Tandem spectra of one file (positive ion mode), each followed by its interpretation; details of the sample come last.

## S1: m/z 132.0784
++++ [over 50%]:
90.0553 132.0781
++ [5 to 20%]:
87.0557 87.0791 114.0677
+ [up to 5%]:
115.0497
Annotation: Fragments with one fitting formula: 90.0553 C3H8NO2+, 87.0557 C3H7N2O+. Observed at 0.3 min.

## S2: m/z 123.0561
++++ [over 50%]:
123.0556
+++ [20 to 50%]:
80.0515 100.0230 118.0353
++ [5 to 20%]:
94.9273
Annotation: Ion formula C6H7N2O+; adduct and structure open. A better scan would help confirm this. Observed at 0.3 min.

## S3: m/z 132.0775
++++ [over 50%]:
90.0554 [C3H8NO2+ loss of CH2N2] 132.0777 [C4H10N3O2+ (precursor)]
++ [5 to 20%]:
87.0557 [C3H7N2O+ loss of CH3NO] 87.0791 114.0670 [C4H8N3O+ loss of H2O]
Annotation: [M+H]+ of C4H9N3O2, probably Creatine, CN(CC(=O)O)C(=N)N. Class: Carboxylic acids and derivatives. Observed at 0.3 min.
Possible structures for C4H9N3O2 [M+H]+ (probability): Creatine, CN(CC(=O)O)C(=N)N 86%; other 14%

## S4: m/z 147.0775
++++ [over 50%]:
84.0447 [C4H6NO+ loss of CH5NO2]
+++ [20 to 50%]:
84.0810
++ [5 to 20%]:
130.0513 [C5H8NO3+ loss of NH3]
+ [up to 5%]:
105.0039
Annotation: [M+H]+ of C5H10N2O3, probably Glutamine, NC(=O)CCC(N)C(=O)O. Observed at 0.3 min.
Possible structures for C5H10N2O3 [M+H]+ (probability): Glutamine, NC(=O)CCC(N)C(=O)O 87%; other 13%

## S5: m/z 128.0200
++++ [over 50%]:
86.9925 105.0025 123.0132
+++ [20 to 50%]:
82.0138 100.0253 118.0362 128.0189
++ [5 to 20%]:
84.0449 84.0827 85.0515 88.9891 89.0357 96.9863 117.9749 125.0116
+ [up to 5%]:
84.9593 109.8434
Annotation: Reads as magnesium adduct ion (MgC3H6NO3+). Observed at 0.3 min.

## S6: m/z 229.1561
++++ [over 50%]:
142.0872 [C7H12NO2+ loss of C4H9NO] 229.1567 [C11H21N2O3+ (precursor)]
++ [5 to 20%]:
96.0816 [C6H10N+] 114.0550 [C5H8NO2+] 184.0143
+ [up to 5%]:
114.0903 116.0719 [C5H10NO2+] 118.0354 124.0773 [C7H10NO+] 126.0896 142.0187 143.0922 166.0037 181.9772 186.0117 199.9899 201.9987 218.0004
Annotation: Ion C11H21N2O3+, likely [M+H]+ of C11H20N2O3; structure open. A better scan would help confirm this. Observed at 0.3 min.

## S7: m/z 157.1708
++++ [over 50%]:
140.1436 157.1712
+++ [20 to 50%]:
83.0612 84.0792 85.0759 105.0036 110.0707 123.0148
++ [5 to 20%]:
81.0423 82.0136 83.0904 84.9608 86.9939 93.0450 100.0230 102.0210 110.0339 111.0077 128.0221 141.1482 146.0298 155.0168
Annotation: Best ion formula, uncertain: C9H21N2+. A better scan would help confirm this. Observed at 0.3 min.

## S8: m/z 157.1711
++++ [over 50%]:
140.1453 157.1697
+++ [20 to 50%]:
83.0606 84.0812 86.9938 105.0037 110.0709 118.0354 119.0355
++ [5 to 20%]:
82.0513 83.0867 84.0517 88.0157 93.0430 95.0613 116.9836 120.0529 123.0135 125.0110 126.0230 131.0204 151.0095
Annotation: Best ion formula, uncertain: C9H21N2+. Observed at 0.3 min.

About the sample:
Source: Mus musculus
MS platform: maXis
Preparation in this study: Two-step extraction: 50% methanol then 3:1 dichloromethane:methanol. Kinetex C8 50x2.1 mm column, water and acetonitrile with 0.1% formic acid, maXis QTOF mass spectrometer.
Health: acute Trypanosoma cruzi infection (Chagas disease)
Material: heart tissue
Title: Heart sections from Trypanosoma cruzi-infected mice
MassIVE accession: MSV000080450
